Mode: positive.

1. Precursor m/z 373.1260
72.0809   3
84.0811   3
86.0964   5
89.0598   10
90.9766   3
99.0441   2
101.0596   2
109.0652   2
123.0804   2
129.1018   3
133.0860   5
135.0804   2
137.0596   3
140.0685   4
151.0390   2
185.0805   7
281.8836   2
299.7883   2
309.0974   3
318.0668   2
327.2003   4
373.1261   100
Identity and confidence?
Low-mass fragments fit 135.0804 C9H11O+, 133.0860 C6H13O3+, 129.1018 C6H13N2O+, 123.0804 C8H11O+, 109.0652 C7H9O+, 101.0596 C5H9O2+, 99.0441 C5H7O2+, 89.0598 C4H9O2+, 86.0964 C5H12N+, 84.0811 C5H10N+, 72.0809 C4H10N+. RT 103 s.

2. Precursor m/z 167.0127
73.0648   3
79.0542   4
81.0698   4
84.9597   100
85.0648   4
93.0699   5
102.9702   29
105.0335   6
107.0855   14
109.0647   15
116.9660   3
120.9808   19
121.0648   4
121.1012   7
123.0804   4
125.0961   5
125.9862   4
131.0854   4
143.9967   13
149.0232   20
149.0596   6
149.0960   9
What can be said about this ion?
Reads as inorganic or metal-containing ion. A better scan would help confirm this. RT 104 s.

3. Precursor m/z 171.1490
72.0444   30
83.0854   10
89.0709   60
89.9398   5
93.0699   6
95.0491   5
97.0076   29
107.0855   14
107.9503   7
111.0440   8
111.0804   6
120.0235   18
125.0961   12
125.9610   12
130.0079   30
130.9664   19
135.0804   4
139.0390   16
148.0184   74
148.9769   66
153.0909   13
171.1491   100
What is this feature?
Ion formula probably C9H19N2O+. A better scan would help confirm this. Some main peaks are unassigned, so the spectrum may be mixed. RT 104 s.

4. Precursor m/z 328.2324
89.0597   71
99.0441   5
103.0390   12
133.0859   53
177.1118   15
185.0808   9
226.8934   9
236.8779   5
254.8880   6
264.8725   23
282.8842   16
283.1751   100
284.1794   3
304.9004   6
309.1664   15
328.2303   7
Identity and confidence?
Ion formula probably C14H34NO7+. RT 105 s.
Annotated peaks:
- 328.2303 = C14H34NO7+ (precursor)
- 283.1751 = C12H27O7+ (loss of C2H7N)
- 177.1118 = C8H17O4+
- 133.0859 = C6H13O3+
- 103.0390 = C4H7O3+
- 99.0441 = C5H7O2+
- 89.0597 = C4H9O2+
Ranked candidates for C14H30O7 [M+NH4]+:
- CCOCCOCCOCCOCCOCCOCCO (0.28)
- CCC(O)COCCOCCOCCOCCOCCO (0.07)
- something else (0.65)

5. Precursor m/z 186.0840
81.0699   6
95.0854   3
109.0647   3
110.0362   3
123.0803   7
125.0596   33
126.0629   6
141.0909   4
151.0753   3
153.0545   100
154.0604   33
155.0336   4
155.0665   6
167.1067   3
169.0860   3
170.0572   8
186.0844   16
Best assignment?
C9H13O4+; most likely C9H12O4 as [M+H]+. No structure assigned. What was isolated is the M+1 isotope of that ion. RT 105 s.

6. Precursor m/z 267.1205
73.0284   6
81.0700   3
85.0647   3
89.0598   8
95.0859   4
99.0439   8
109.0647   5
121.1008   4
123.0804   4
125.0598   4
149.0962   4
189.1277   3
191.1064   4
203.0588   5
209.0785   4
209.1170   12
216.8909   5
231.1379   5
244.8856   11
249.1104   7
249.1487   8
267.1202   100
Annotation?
C12H20NaO5+; most likely C12H20O5 as [M+Na]+. No structure assigned. RT 105 s.
Annotated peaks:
- 267.1202 = C12H20NaO5+ (precursor)
- 249.1104 = C12H18NaO4+ (loss of H2O)
- 209.1170 = C12H17O3+ (loss of H3NaO2)
- 209.0785 = C9H14NaO4+ (loss of C3H6O)
- 191.1064 = C12H15O2+ (loss of H5NaO3)
- 149.0962 = C10H13O+
- 125.0598 = C7H9O2+
- 123.0804 = C8H11O+
- 121.1008 = C9H13+
- 109.0647 = C7H9O+
- 99.0439 = C5H7O2+
- 95.0859 = C7H11+
- 89.0598 = C4H9O2+
- 85.0647 = C5H9O+
- 81.0700 = C6H9+
- 73.0284 = C3H5O2+

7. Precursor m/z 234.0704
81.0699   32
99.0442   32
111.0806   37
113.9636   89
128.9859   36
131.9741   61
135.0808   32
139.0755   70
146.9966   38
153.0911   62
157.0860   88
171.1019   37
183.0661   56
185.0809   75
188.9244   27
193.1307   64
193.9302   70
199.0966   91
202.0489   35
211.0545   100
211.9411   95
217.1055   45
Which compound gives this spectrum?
Low-mass fragments fit 81.0699 C6H9+. RT 106 s.

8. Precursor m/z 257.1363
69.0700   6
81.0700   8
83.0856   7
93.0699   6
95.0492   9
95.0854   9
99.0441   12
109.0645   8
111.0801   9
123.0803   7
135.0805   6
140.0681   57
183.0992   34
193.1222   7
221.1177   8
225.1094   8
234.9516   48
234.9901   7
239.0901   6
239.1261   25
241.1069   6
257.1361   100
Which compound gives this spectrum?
Ion formula probably C11H22NaO5+. The call may need more than this one scan. RT 106 s.
Annotated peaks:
- 257.1361 = C11H22NaO5+ (precursor)
- 239.1261 = C11H20NaO4+ (loss of H2O)
- 225.1094 = C10H18NaO4+ (loss of CH4O)
- 183.0992 = C8H16NaO3+ (loss of C3H6O2)
- 135.0805 = C9H11O+
- 123.0803 = C8H11O+
- 111.0801 = C7H11O+
- 109.0645 = C7H9O+
- 99.0441 = C5H7O2+
- 95.0854 = C7H11+
- 95.0492 = C6H7O+
- 93.0699 = C7H9+
- 83.0856 = C6H11+
- 81.0700 = C6H9+
- 69.0700 = C5H9+

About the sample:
Source given for the study: built environment
MS platform: Q Exactive
Preparation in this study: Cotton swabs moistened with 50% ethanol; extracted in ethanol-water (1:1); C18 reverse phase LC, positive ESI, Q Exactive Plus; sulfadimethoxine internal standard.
Sample: surface location: conference_room_table; method: C18 positive ESI Q Exactive Plus; material: wood surface swab; extract: 50% ethanol; setting: research building
Title: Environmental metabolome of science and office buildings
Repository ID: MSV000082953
